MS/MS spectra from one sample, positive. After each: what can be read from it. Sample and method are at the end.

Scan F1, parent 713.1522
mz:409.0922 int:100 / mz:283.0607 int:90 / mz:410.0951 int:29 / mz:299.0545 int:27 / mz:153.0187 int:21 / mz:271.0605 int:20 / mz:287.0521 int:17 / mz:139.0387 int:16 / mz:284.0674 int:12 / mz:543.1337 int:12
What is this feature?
C37H29O15+; most likely C37H28O15 as [M+H]+. No structure assigned. Estimated probability 0.88. Retention time: 6.7 min.
Peak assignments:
- 409.0922 C22H17O8+
- 299.0545 C16H11O6+
- 287.0521 C15H11O6+
- 284.0674 C16H12O5+•
- 283.0607 C16H11O5+
- 271.0605 C15H11O5+
- 153.0187 C7H5O4+
- 139.0387 C7H7O3+

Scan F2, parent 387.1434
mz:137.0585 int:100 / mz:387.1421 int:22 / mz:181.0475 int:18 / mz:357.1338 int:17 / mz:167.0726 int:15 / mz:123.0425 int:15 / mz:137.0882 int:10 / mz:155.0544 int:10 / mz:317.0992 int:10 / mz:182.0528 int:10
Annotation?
C21H23O7+; most likely C21H22O7 as [M+H]+. No structure assigned. A better scan would help confirm this. Estimated probability 0.77. Retention time: 6.7 min.
Peak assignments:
- 387.1421 precursor
- 357.1338 C20H21O6+
- 317.0992 C17H17O6+
- 155.0544 C4H11O6+
- 137.0585 C8H9O2+
- 123.0425 C7H7O2+

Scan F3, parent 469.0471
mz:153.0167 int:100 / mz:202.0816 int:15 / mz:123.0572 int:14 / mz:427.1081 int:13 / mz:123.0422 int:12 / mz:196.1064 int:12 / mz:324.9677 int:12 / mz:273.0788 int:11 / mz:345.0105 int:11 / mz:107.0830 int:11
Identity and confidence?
Tentative formulas, best first: C11H20N4NaO11P2+, score 0.22. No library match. Retention time: 6.7 min.

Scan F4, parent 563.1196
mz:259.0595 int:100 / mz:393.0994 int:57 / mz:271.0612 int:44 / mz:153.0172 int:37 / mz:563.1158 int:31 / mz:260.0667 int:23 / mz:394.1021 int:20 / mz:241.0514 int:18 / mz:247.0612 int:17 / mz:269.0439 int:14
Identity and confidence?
Tentative formulas, best first: C26H27O12S+, score 0.15. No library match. Retention time: 6.8 min.

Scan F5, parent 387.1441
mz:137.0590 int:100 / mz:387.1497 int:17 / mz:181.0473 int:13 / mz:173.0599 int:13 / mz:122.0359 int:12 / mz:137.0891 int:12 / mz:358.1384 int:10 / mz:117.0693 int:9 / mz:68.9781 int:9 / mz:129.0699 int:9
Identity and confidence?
C21H23O7+; most likely C21H22O7 as [M+H]+. No structure assigned. A better scan would help confirm this. Estimated probability 0.76. Retention time: 6.8 min.
Peak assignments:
- 358.1384 C20H22O6+•
- 173.0599 C11H9O2+
- 137.0590 C8H9O2+
- 129.0699 C10H9+
- 122.0359 C7H6O2+•
- 117.0693 C9H9+

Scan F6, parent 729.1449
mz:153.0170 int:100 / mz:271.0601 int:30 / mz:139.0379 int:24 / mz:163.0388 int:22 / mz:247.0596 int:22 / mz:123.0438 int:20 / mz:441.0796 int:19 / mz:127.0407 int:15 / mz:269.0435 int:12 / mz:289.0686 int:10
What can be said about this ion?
C37H29O16+; most likely C37H28O16 as [M+H]+. No structure assigned. Estimated probability 0.76. Retention time: 6.8 min.
Peak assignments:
- 441.0796 C22H17O10+
- 289.0686 C15H13O6+
- 271.0601 C15H11O5+
- 269.0435 C15H9O5+
- 247.0596 C13H11O5+
- 163.0388 C9H7O3+
- 153.0170 C7H5O4+
- 139.0379 C7H7O3+
- 123.0438 C7H7O2+

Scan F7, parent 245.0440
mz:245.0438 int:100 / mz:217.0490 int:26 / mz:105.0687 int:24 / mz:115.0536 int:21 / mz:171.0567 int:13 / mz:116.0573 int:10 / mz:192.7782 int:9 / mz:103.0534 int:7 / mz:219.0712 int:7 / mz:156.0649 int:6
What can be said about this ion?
Tentative composition C13H9O5+. May be an in-source fragment. Retention time: 6.8 min.

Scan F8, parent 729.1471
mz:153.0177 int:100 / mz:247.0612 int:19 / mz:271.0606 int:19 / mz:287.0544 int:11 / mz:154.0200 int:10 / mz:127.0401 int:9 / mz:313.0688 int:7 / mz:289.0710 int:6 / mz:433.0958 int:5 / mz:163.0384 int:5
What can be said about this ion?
C37H29O16+; most likely C37H28O16 as [M+H]+. No structure assigned. Estimated probability 0.77. Retention time: 6.8 min.
Peak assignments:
- 313.0688 C17H13O6+
- 289.0710 C15H13O6+
- 287.0544 C15H11O6+
- 271.0606 C15H11O5+
- 247.0612 C13H11O5+
- 163.0384 C9H7O3+
- 153.0177 C7H5O4+

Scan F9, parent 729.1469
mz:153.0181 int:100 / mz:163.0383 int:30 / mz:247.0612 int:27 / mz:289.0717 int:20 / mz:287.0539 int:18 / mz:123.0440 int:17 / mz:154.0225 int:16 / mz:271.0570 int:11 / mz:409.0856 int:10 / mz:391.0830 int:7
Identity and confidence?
C37H29O16+; most likely C37H28O16 as [M+H]+. No structure assigned. Estimated probability 0.78. Retention time: 6.8 min.
Peak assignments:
- 289.0717 C15H13O6+
- 287.0539 C15H11O6+
- 247.0612 C13H11O5+
- 163.0383 C9H7O3+
- 153.0181 C7H5O4+
- 123.0440 C7H7O2+

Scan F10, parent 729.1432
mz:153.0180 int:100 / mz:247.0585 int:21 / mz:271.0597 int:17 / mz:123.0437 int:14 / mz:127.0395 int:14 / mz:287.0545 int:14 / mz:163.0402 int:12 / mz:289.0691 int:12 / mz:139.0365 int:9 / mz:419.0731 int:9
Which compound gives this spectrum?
C37H29O16+; most likely C37H28O16 as [M+H]+. No structure assigned. Estimated probability 0.77. Retention time: 6.8 min.
Peak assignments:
- 419.0731 C23H15O8+
- 289.0691 C15H13O6+
- 287.0545 C15H11O6+
- 271.0597 C15H11O5+
- 247.0585 C13H11O5+
- 153.0180 C7H5O4+
- 127.0395 C6H7O3+
- 123.0437 C7H7O2+

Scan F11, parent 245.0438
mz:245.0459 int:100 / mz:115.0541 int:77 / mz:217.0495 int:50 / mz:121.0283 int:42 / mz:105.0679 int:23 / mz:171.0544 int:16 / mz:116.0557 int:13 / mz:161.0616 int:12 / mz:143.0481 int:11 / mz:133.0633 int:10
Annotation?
Composition C13H9O5+; not identified further. A better scan would help confirm this. Estimated probability 0.96. Retention time: 6.9 min.
Structure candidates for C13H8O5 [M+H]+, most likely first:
- 7,8-Dihydroxy-1-methylnaphtho[2,3-c]furan-4,9-dione, Cc1occ2c1C(=O)c1c(ccc(O)c1O)C2=O (15%)
- Urolithin C, O=c1oc2cc(O)ccc2c2cc(O)c(O)cc12 (7%)
- 3,4,8-trihydroxybenzo[c]chromen-6-one, O=c1oc2c(O)c(O)ccc2c2ccc(O)cc12 (7%)
- Naphtho[2,3-c]furan-4,9-dione, 5,8-dihydroxy-1-methyl-, Cc1occ2c1C(=O)c1c(O)ccc(O)c1C2=O (5%)
- urolithin M7, O=c1oc2cc(O)ccc2c2c(O)cc(O)cc12 (4%)
- other (62%)
Peak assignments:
- 245.0459 precursor
- 217.0495 C12H9O4+
- 143.0481 C10H7O+
- 121.0283 C7H5O2+
- 115.0541 C9H7+

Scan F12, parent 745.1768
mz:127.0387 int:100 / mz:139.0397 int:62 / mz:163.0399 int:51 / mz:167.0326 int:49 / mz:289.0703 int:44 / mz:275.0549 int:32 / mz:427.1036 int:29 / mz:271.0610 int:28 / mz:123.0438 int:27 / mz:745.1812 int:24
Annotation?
C38H33O16+; most likely C38H32O16 as [M+H]+. No structure assigned. Estimated probability 0.73. Retention time: 6.9 min.
Peak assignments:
- 745.1812 precursor
- 289.0703 C15H13O6+
- 275.0549 C14H11O6+
- 271.0610 C15H11O5+
- 167.0326 C8H7O4+
- 139.0397 C7H7O3+
- 127.0387 C6H7O3+
- 123.0438 C7H7O2+

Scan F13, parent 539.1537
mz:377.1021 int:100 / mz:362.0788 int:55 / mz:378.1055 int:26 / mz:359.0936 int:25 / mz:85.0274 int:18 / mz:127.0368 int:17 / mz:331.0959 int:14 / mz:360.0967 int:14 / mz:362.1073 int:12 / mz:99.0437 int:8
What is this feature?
Tentative composition C28H27O11+. A better scan would help confirm this. Estimated probability 0.80. Retention time: 6.9 min.
Peak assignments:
- 377.1021 C22H17O6+
- 362.0788 C21H14O6+•
- 360.0967 C22H16O5+•
- 359.0936 C15H19O10+
- 331.0959 C21H15O4+
- 99.0437 C5H7O2+
- 85.0274 C4H5O2+

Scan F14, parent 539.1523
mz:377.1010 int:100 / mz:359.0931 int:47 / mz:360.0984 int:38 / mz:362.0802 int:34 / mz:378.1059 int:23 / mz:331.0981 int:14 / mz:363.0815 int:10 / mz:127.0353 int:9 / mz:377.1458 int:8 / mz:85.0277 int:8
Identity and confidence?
Tentative composition C28H27O11+. Estimated probability 0.58. Retention time: 6.9 min.
Peak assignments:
- 377.1010 C22H17O6+
- 362.0802 C21H14O6+•
- 360.0984 C22H16O5+•
- 359.0931 C22H15O5+
- 331.0981 C21H15O4+
- 85.0277 C4H5O2+

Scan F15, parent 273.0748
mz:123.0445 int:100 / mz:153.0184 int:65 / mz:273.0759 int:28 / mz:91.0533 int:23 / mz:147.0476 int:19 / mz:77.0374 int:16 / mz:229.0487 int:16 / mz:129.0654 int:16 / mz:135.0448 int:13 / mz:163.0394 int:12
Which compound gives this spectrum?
C15H13O5+; most likely C15H12O5 as [M+H]+. No structure assigned. Estimated probability 0.84. Retention time: 6.9 min.
Structure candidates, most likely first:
- Naringenin chalcone, O=C(C=Cc1ccc(O)cc1)c1c(O)cc(O)cc1O as [M+H]+ (10%)
- epicatechin, Oc1cc(O)c2c(c1)OC(c1ccc(O)c(O)c1)C(O)C2 as [M+H-H2O]+ (4%)
- other (86%)
Peak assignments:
- 273.0759 precursor
- 229.0487 C13H9O4+
- 163.0394 C9H7O3+
- 153.0184 C7H5O4+
- 135.0448 C8H7O2+
- 123.0445 C7H7O2+
- 91.0533 C7H7+
- 77.0374 C6H5+

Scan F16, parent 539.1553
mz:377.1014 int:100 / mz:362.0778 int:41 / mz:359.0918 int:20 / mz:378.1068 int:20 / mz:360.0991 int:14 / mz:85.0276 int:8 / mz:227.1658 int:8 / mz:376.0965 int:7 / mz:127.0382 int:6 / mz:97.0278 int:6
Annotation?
Tentative composition C28H27O11+. A better scan would help confirm this. Estimated probability 0.77. Retention time: 6.9 min.
Peak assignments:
- 377.1014 C22H17O6+
- 362.0778 C21H14O6+•
- 360.0991 C22H16O5+•
- 359.0918 C22H15O5+
- 127.0382 C6H7O3+
- 97.0278 C5H5O2+
- 85.0276 C4H5O2+

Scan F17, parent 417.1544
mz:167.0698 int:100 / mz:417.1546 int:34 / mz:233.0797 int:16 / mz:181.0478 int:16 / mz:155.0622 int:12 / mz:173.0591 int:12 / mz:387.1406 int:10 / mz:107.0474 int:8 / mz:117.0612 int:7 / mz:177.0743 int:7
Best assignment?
C22H25O8+; most likely C22H24O8 as [M+H]+. No structure assigned. A better scan would help confirm this. Estimated probability 0.71. Retention time: 6.9 min.
Peak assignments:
- 417.1546 precursor
- 387.1406 C21H23O7+
- 233.0797 C13H13O4+
- 181.0478 C9H9O4+
- 177.0743 C7H13O5+
- 173.0591 C11H9O2+
- 167.0698 C9H11O3+

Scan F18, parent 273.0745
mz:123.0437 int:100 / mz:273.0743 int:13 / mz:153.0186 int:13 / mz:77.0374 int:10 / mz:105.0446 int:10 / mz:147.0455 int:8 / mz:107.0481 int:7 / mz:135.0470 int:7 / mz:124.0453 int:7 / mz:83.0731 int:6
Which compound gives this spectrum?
C15H13O5+; most likely C15H12O5 as [M+H]+. No structure assigned. A better scan would help confirm this. Estimated probability 0.79. Retention time: 6.9 min.
Structure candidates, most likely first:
- Naringenin chalcone, O=C(C=Cc1ccc(O)cc1)c1c(O)cc(O)cc1O as [M+H]+ (9%)
- epicatechin, Oc1cc(O)c2c(c1)OC(c1ccc(O)c(O)c1)C(O)C2 as [M+H-H2O]+ (3%)
- other (88%)
Peak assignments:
- 273.0743 precursor
- 153.0186 C7H5O4+
- 123.0437 C7H7O2+
- 107.0481 C7H7O+
- 77.0374 C6H5+

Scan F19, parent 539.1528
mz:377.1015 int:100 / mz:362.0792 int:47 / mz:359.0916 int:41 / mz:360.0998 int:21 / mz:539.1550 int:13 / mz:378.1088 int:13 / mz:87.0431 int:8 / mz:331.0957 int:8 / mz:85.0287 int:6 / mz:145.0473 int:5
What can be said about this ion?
Tentative composition C28H27O11+. Estimated probability 0.58. Retention time: 6.9 min.
Peak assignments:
- 539.1550 precursor
- 378.1088 C22H18O6+•
- 377.1015 C22H17O6+
- 362.0792 C21H14O6+•
- 360.0998 C22H16O5+•
- 359.0916 C22H15O5+
- 331.0957 C21H15O4+
- 87.0431 C4H7O2+
- 85.0287 C4H5O2+

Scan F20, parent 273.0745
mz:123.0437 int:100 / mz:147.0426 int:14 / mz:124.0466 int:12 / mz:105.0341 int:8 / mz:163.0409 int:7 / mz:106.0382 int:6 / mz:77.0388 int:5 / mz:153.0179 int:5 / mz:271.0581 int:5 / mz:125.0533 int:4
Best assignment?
C15H13O5+; most likely C15H12O5 as [M+H]+. No structure assigned. Estimated probability 0.76. Retention time: 6.9 min.
Peak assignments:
- 153.0179 C7H5O4+
- 147.0426 C9H7O2+
- 123.0437 C7H7O2+
- 105.0341 C7H5O+
- 77.0388 C6H5+

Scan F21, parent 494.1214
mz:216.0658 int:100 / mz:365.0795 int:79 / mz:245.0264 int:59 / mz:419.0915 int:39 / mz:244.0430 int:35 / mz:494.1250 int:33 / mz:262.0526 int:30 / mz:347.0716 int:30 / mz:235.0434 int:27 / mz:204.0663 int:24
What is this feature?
C21H24N3O9S+; most likely C21H23N3O9S as [M+H]+. No structure assigned. Class: Carboxylic acids and derivatives. Estimated probability 0.75. Retention time: 7.0 min.
Structure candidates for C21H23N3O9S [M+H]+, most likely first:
- CC1=C(SCC(NC(=O)CCC(N)C(=O)O)C(=O)NCC(=O)O)C(=O)c2c(O)cccc2C1=O (50%)
- other (50%)
Peak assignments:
- 494.1250 precursor
- 419.0915 C19H19N2O7S+
- 365.0795 C16H17N2O6S+
- 262.0526 C13H12NO3S+
- 245.0264 C13H9O3S+
- 204.0663 C11H10NO3+

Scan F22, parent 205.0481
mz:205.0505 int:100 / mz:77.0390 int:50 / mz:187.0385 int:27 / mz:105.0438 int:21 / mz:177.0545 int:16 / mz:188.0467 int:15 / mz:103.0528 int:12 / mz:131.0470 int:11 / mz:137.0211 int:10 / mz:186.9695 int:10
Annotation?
Composition C11H9O4+; not identified further. Retention time: 7.0 min.

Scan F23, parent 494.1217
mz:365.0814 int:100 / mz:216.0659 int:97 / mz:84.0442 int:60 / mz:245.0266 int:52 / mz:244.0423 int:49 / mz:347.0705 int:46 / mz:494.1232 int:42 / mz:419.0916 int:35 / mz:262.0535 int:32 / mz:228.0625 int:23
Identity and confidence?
Tentative composition C21H24N3O9S+. Estimated probability 0.55. Retention time: 7.0 min.
Structure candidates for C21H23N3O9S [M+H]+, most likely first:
- CC1=C(SCC(NC(=O)CCC(N)C(=O)O)C(=O)NCC(=O)O)C(=O)c2c(O)cccc2C1=O (12%)
- other (88%)
Peak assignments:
- 494.1232 precursor
- 419.0916 C19H19N2O7S+
- 347.0705 C16H15N2O5S+
- 84.0442 C4H6NO+

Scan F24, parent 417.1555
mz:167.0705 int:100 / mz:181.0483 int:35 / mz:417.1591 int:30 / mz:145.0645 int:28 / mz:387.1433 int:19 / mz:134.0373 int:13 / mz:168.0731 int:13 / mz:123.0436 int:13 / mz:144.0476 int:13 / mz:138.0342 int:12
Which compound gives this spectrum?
C22H25O8+; most likely C22H24O8 as [M+H]+. No structure assigned. A better scan would help confirm this. Estimated probability 0.71. Retention time: 7.0 min.
Peak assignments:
- 387.1433 C21H23O7+
- 181.0483 C9H9O4+
- 167.0705 C9H11O3+
- 145.0645 C10H9O+
- 123.0436 C7H7O2+

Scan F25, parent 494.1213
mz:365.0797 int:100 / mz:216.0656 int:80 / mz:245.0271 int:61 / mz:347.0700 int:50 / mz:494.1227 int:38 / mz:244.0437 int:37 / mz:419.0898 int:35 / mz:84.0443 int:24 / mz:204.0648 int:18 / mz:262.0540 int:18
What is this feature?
C21H24N3O9S+; most likely C21H23N3O9S as [M+H]+. No structure assigned. Class: Carboxylic acids and derivatives. Estimated probability 0.79. Retention time: 7.0 min.
Structure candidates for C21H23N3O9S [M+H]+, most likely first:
- CC1=C(SCC(NC(=O)CCC(N)C(=O)O)C(=O)NCC(=O)O)C(=O)c2c(O)cccc2C1=O (50%)
- other (50%)
Peak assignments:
- 494.1227 precursor
- 419.0898 C19H19N2O7S+
- 365.0797 C16H17N2O6S+
- 347.0700 C16H15N2O5S+
- 204.0648 C11H10NO3+
- 84.0443 C4H6NO+

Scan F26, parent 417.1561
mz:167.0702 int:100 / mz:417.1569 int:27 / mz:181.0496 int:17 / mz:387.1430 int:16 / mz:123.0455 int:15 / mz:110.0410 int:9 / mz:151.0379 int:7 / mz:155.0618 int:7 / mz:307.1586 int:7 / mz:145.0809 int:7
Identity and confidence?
C22H25O8+; most likely C22H24O8 as [M+H]+. No structure assigned. A better scan would help confirm this. Estimated probability 0.72. Retention time: 7.0 min.
Peak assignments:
- 417.1569 precursor
- 387.1430 C21H23O7+
- 181.0496 C9H9O4+
- 167.0702 C9H11O3+
- 151.0379 C8H7O3+

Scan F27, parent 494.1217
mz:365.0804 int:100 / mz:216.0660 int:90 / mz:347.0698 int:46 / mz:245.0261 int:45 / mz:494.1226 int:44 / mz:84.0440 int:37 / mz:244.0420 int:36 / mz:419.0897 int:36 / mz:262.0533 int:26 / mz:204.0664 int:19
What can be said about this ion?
Tentative composition C21H24N3O9S+. Estimated probability 0.55. Retention time: 7.0 min.
Structure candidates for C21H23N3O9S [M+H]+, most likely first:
- CC1=C(SCC(NC(=O)CCC(N)C(=O)O)C(=O)NCC(=O)O)C(=O)c2c(O)cccc2C1=O (13%)
- other (87%)
Peak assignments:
- 494.1226 precursor
- 419.0897 C19H19N2O7S+
- 365.0804 C16H17N2O6S+
- 347.0698 C16H15N2O5S+
- 245.0261 C13H9O3S+
- 204.0664 C11H10NO3+
- 84.0440 C4H6NO+

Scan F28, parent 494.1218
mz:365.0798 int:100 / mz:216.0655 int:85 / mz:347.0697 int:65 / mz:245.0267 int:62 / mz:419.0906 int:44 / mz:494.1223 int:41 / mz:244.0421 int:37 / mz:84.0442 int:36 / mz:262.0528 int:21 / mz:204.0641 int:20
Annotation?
C21H24N3O9S+; most likely C21H23N3O9S as [M+H]+. No structure assigned. Estimated probability 0.79. Retention time: 7.0 min.
Structure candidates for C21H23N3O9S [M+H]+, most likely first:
- CC1=C(SCC(NC(=O)CCC(N)C(=O)O)C(=O)NCC(=O)O)C(=O)c2c(O)cccc2C1=O (50%)
- other (50%)
Peak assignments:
- 494.1223 precursor
- 419.0906 C19H19N2O7S+
- 365.0798 C16H17N2O6S+
- 347.0697 C16H15N2O5S+
- 262.0528 C13H12NO3S+
- 204.0641 C11H10NO3+
- 84.0442 C4H6NO+

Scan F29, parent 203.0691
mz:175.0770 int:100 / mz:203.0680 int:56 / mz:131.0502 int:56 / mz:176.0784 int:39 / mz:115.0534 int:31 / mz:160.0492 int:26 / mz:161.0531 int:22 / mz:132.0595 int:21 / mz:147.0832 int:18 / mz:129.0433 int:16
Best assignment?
Tentative composition C12H11O3+. The call may need more than this one scan. Retention time: 7.1 min.

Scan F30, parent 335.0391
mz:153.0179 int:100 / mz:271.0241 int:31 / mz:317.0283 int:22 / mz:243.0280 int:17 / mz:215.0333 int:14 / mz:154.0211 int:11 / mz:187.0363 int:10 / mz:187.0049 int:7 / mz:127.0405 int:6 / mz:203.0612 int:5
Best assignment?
C15H11O9+; most likely C15H10O9 as [M+H]+. No structure assigned. A better scan would help confirm this. Estimated probability 0.70. Retention time: 7.2 min.
Peak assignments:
- 317.0283 C15H9O8+
- 243.0280 C13H7O5+
- 215.0333 C12H7O4+
- 153.0179 C7H5O4+

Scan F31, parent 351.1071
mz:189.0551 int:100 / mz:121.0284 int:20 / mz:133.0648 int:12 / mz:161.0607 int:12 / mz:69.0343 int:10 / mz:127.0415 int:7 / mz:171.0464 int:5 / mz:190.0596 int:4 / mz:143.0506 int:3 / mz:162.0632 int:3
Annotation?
C17H19O8+; most likely C17H18O8 as [M+H]+. No structure assigned. Estimated probability 0.85. Retention time: 7.2 min.
Peak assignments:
- 189.0551 C11H9O3+
- 133.0648 C9H9O+
- 121.0284 C7H5O2+
- 69.0343 C4H5O+

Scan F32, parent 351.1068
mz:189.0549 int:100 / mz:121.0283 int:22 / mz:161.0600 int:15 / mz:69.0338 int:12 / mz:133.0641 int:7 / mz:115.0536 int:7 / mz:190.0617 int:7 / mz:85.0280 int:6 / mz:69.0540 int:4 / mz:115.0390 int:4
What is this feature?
C17H19O8+; most likely C17H18O8 as [M+H]+. No structure assigned. Estimated probability 0.85. Retention time: 7.2 min.
Peak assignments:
- 189.0549 C11H9O3+
- 161.0600 C10H9O2+
- 133.0641 C9H9O+
- 121.0283 C7H5O2+
- 115.0536 C9H7+
- 85.0280 C4H5O2+
- 69.0338 C4H5O+

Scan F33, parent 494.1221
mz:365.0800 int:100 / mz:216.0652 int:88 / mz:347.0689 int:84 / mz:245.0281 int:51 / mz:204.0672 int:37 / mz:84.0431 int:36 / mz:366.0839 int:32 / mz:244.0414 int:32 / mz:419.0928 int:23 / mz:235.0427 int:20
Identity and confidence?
Tentative composition C21H24N3O9S+. Estimated probability 0.55. Retention time: 7.3 min.
Structure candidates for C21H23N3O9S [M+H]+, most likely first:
- CC1=C(SCC(NC(=O)CCC(N)C(=O)O)C(=O)NCC(=O)O)C(=O)c2c(O)cccc2C1=O (12%)
- other (88%)
Peak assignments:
- 419.0928 C19H19N2O7S+
- 365.0800 C16H17N2O6S+
- 347.0689 C16H15N2O5S+
- 245.0281 C9H9O8+
- 204.0672 C8H14NO3S+
- 84.0431 C4H6NO+

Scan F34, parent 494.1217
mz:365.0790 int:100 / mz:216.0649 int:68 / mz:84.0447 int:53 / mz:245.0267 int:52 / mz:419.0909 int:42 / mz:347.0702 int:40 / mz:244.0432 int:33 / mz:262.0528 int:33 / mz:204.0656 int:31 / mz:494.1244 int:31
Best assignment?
Tentative composition C21H24N3O9S+. Estimated probability 0.55. Retention time: 7.3 min.
Structure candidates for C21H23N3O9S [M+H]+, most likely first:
- CC1=C(SCC(NC(=O)CCC(N)C(=O)O)C(=O)NCC(=O)O)C(=O)c2c(O)cccc2C1=O (12%)
- other (88%)
Peak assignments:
- 494.1244 precursor
- 419.0909 C19H19N2O7S+
- 365.0790 C16H17N2O6S+
- 347.0702 C16H15N2O5S+
- 262.0528 C13H12NO3S+
- 204.0656 C11H10NO3+
- 84.0447 C4H6NO+

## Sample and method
Species: Nepenthes x ventrata
Instrument: Bruker Daltonics maXis series
Extract: polar (methanol buffer)
Material: leaf blade
Method: concentrated injection, positive mode
Treatment: untreated (no prey)
Time: 72 h
Project: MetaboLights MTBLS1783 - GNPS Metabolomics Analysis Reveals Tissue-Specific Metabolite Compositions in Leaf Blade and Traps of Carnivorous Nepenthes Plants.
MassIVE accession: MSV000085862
